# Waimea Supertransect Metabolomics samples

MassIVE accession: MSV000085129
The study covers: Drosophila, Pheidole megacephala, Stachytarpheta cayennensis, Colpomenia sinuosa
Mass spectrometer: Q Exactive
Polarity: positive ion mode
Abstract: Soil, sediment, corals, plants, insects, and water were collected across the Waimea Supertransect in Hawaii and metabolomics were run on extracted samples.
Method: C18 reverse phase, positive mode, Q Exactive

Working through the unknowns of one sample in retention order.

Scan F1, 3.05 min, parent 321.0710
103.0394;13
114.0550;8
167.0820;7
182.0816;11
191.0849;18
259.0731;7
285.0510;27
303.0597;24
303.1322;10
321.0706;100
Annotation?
Mass differences fit 2 H2O to 285.0510. Low-mass fragments fit 114.0550 C5H8NO2+, 103.0394 C4H7O3+. No formula scored well. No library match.

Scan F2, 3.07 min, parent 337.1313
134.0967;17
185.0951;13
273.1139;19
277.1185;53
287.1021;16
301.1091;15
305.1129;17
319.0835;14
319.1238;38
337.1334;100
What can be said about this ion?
Reads as calcium adduct ion (CaC17H24NO2Na+). Estimated probability 0.63.

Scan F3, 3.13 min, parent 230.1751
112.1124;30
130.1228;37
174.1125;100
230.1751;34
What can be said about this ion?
Mass differences fit C4H8 to 174.1125. Fragments: 174.1125 C8H16NO3+, 130.1228 C7H16NO+, 112.1124 C7H14N+. Likely Icaridin, CCC(C)OC(=O)N1CCCCC1CCO (C12H23NO3, [M+H]+). Class: Piperidines. Estimated probability 0.81.
Chance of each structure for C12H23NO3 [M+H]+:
Icaridin, CCC(C)OC(=O)N1CCCCC1CCO, p=0.81
other, p=0.19

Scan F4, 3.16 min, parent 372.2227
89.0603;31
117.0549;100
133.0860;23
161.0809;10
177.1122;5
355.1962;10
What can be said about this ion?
Assigned ions: 161.0809 C7H13O4+, 133.0860 C6H13O3+, 117.0549 C5H9O3+, 89.0603 C4H9O2+. Likely COC(=O)COCCOCCOCCOCCOCCOCCO (C15H30O9, [M+NH4]+). Estimated probability 0.73.
Chance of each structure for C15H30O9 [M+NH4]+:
COC(=O)COCCOCCOCCOCCOCCOCCO, p=0.73
O=C(O)CCOCCOCCOCCOCCOCCOCCO, p=0.05
other, p=0.22

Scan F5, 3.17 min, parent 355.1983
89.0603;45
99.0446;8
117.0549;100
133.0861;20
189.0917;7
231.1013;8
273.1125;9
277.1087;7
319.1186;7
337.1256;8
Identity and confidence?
Fragments: 117.0549 C5H9O3+, 89.0603 C4H9O2+. Tentatively COC(=O)COCCOCCOCCOCCOCCOCCO or a related isomer (C15H30O9, [M+H]+). Class: Carboxylic acids and derivatives. Estimated probability 0.51.
Chance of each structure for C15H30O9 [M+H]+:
COC(=O)COCCOCCOCCOCCOCCOCCO, p=0.27
other, p=0.73

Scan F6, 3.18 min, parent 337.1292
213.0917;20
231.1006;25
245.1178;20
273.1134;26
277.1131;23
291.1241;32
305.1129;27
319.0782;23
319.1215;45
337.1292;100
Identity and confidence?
Mass differences fit CH2O2 to 291.1241, CH2O2 + H2O to 273.1134. Ion formula probably C17H21O7+. Estimated probability 0.65.

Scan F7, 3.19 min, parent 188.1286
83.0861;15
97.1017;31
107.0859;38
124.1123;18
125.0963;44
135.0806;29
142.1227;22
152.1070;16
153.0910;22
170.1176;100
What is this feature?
Mass differences fit H2O to 170.1176, H2O + NH3 to 153.0910, CH2O2 to 142.1227, CH2O2 + H2O to 124.1123. Peaks explained: 170.1176 C9H16NO2+, 125.0963 C8H13O+, 107.0859 C8H11+. Tentatively 9-amino-9-oxononanoic acid, NC(=O)CCCCCCCC(=O)O (C9H17NO3, [M+H]+). Class: Fatty Acyls. Estimated probability 0.53.
Chance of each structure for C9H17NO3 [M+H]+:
9-amino-9-oxononanoic acid, NC(=O)CCCCCCCC(=O)O, p=0.53
8-amino-7-oxononanoic acid, CC(N)C(=O)CCCCCC(=O)O, p=0.07
8-amino-2-methyl-8-oxooctanoic acid, CC(CCCCCC(N)=O)C(=O)O, p=0.05
other, p=0.35

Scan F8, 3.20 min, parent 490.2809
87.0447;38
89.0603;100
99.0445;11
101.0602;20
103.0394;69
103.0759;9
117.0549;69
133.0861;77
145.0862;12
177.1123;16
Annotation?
Tentative formulas, best first: C27H40NO7+ (97% of fragment height). Assuming C27H40NO7+: peaks explained: 117.0549 C5H9O3+, 103.0394 C4H7O3+, 101.0602 C5H9O2+, 87.0447 C4H7O2+. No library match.

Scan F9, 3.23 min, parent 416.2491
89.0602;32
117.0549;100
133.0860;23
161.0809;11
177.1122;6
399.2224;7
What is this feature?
Assigned ions: 399.2224 C17H35O10+, 177.1122 C8H17O4+, 161.0809 C7H13O4+, 133.0860 C6H13O3+, 117.0549 C5H9O3+, 89.0602 C4H9O2+. Tentatively COC(=O)COCCOCCOCCOCCOCCOCCOCCO or a related isomer (C17H34O10, [M+NH4]+). Estimated probability 0.52.
Chance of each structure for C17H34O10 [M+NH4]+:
COC(=O)COCCOCCOCCOCCOCCOCCOCCO, p=0.38
other, p=0.62

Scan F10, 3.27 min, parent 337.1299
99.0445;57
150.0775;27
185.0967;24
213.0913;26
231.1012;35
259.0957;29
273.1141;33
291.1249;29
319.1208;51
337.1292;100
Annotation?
Mass differences fit H2O to 319.1208, CH2O2 to 291.1249, CH2O2 + H2O to 273.1141. The ion is C17H21O7+. A better scan would help confirm this. Estimated probability 0.95.

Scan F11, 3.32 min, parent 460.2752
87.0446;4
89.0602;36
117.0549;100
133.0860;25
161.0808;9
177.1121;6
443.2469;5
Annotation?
Fragments: 161.0808 C7H13O4+, 133.0860 C6H13O3+, 117.0549 C5H9O3+, 89.0602 C4H9O2+. Likely COC(=O)COCCOCCOCCOCCOCCOCCOCCOCCO (C19H38O11, [M+NH4]+). Class: Carboxylic acids and derivatives. Estimated probability 0.74.
Chance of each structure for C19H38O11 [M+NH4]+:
COC(=O)COCCOCCOCCOCCOCCOCCOCCOCCO, p=0.74
O=C(O)CCOCCOCCOCCOCCOCCOCCOCCOCCO, p=0.05
other, p=0.21

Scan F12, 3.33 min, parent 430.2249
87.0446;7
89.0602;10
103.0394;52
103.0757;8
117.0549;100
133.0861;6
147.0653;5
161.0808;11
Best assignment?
Main product ions: 117.0549 C5H9O3+, 103.0394 C4H7O3+. Tentatively COC(=O)COCCOCCOCCOCCOCCOCCOCC(=O)O or a related isomer (C17H32O11, [M+NH4]+). Class: Carboxylic acids and derivatives. Estimated probability 0.51.
Chance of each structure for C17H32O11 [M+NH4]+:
COC(=O)COCCOCCOCCOCCOCCOCCOCC(=O)O, p=0.44
other, p=0.56

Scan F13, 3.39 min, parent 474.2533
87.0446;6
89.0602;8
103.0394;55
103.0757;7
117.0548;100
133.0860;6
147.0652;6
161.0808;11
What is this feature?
Fragment formulas: 161.0808 C7H13O4+, 117.0548 C5H9O3+, 103.0757 C5H11O2+, 103.0394 C4H7O3+, 89.0602 C4H9O2+, 87.0446 C4H7O2+. Likely COC(=O)COCCOCCOCCOCCOCCOCCOCCOCC(=O)O (C19H36O12, [M+NH4]+). Class: Carboxylic acids and derivatives. Estimated probability 0.72.
Chance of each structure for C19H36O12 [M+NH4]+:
COC(=O)COCCOCCOCCOCCOCCOCCOCCOCC(=O)O, p=0.72
other, p=0.28

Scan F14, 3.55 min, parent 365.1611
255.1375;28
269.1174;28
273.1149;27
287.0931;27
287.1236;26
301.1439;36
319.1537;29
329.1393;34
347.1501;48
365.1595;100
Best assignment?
Ion C19H25O7+, likely [M+H]+ of C19H24O7; structure open. A better scan would help confirm this. Estimated probability 0.89.

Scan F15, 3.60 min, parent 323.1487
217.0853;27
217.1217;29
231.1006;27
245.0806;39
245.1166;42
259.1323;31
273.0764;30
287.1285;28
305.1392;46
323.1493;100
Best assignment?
Reads as metal adduct ion. Estimated probability 0.58.

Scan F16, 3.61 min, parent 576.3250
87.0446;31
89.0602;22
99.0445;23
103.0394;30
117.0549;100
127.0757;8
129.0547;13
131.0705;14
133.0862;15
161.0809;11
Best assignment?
Fragment formulas: 117.0549 C5H9O3+, 87.0446 C4H7O2+. Ion C24H50NO14+, likely [M+NH4]+ of C24H46O14; structure open. Class: Carboxylic acids and derivatives. Estimated probability 0.80.

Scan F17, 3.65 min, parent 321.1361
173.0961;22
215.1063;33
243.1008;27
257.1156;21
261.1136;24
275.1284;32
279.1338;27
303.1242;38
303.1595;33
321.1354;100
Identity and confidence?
Reads as metal adduct ion. Estimated probability 0.56.

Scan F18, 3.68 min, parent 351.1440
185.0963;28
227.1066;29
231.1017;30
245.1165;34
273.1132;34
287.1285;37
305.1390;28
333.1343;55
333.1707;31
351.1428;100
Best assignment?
Mass differences fit H2O to 333.1343, CH2O2 to 305.1390, CH2O2 + H2O to 287.1285. Fragment formulas: 333.1343 C18H21O6+, 287.1285 C17H19O4+, 273.1132 C16H17O4+. Ion C18H23O7+, likely [M+H]+ of C18H22O7; structure open. Estimated probability 0.84.

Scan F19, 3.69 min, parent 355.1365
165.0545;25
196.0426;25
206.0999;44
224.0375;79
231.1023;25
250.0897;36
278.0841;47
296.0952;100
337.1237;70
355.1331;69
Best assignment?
Reads as calcium adduct ion (CaC15H27N2O3S+). Estimated probability 0.61.

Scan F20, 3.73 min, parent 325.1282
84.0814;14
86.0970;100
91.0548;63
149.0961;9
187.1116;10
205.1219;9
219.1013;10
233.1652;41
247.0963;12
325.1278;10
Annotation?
Low-mass fragments fit 91.0548 C7H7+, 86.0970 C5H12N+, 84.0814 C5H10N+. Commonly read as 91.0548 (benzyl or tropylium), 86.0970 (leucine or isoleucine immonium), though other structures fit. No formula scored well. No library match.

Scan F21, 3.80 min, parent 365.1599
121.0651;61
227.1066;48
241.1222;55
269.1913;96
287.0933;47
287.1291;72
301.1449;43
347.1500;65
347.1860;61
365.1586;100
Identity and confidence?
Mass differences fit H2O to 347.1500, CH2O2 + H2O to 301.1449. Peaks explained: 347.1500 C19H23O6+, 287.1291 C17H19O4+, 287.0933 C16H15O5+, 241.1222 C16H17O2+, 227.1066 C15H15O2+, 121.0651 C8H9O+. Ion C19H25O7+, likely [M+H]+ of C19H24O7; structure open. Estimated probability 0.84.

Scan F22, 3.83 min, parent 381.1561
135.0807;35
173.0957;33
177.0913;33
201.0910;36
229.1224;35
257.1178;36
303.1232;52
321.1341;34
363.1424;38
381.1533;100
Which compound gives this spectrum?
Assigned ions: 321.1341 C17H21O6+, 303.1232 C17H19O5+, 257.1178 C16H17O3+, 229.1224 C15H17O2+, 201.0910 C13H13O2+, 135.0807 C9H11O+. Ion C19H25O8+, likely [M+H]+ of C19H24O8; structure open. Estimated probability 0.89.

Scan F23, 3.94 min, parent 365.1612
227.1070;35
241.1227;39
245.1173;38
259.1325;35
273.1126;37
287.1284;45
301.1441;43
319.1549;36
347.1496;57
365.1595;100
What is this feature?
Assigned ions: 347.1496 C19H23O6+, 287.1284 C17H19O4+. Ion C19H25O7+, likely [M+H]+ of C19H24O7; structure open. Estimated probability 0.82.

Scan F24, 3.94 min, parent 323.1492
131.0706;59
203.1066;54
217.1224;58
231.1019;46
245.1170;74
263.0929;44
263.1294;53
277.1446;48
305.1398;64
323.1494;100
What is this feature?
Mass differences fit H2O to 305.1398, CH2O2 to 277.1446, C2H4O2 to 263.1294. Assigned ions: 305.1398 C17H21O5+, 263.1294 C15H19O4+, 245.1170 C15H17O3+, 217.1224 C14H17O2+, 203.1066 C13H15O2+, 131.0706 C6H11O3+. Ion C17H23O6+, likely [M+H]+ of C17H22O6; structure open. Estimated probability 0.83.

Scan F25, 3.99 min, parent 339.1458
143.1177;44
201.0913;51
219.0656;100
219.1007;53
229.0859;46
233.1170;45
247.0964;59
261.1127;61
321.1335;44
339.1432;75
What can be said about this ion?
Ion C17H23O7+, likely [M+H]+ of C17H22O7; structure open. Estimated probability 0.85.

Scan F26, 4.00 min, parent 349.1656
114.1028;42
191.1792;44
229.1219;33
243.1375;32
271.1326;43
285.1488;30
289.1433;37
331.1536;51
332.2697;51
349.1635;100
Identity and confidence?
Reads as metal adduct ion. Estimated probability 0.54.

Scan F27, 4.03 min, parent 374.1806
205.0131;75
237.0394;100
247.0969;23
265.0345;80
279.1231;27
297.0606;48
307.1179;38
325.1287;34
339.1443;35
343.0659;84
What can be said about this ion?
Mass differences fit H2O + NH3 to 339.1443. Main product ions: 339.1443 C17H23O7+, 325.1287 C16H21O7+, 307.1179 C16H19O6+, 279.1231 C15H19O5+. Ion C17H28NO8+, likely [M+NH4]+ of C17H24O8; structure open. Estimated probability 0.97.

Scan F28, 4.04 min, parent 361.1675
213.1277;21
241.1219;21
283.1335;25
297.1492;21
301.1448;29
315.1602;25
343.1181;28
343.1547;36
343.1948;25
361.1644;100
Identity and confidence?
Reads as calcium adduct ion (CaC17H30O4Na+). Estimated probability 0.52.

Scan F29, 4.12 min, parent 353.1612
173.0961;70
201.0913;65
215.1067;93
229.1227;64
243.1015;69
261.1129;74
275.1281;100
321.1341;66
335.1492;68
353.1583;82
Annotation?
Peaks explained: 335.1492 C18H23O6+, 275.1281 C16H19O4+, 261.1129 C15H17O4+, 243.1015 C15H15O3+, 215.1067 C14H15O2+, 173.0961 C12H13O+. Ion C18H25O7+, likely [M+H]+ of C18H24O7; structure open. Estimated probability 0.87.

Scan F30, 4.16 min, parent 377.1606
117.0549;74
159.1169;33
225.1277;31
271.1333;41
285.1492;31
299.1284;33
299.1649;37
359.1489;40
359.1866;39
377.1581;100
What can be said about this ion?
Tentative formulas, best first: C20H25O7+ (81% of fragment height). The first would be C20H24O7 as [M+H]+. Assuming C20H25O7+: main product ions: 271.1333 C17H19O3+, 117.0549 C5H9O3+. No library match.
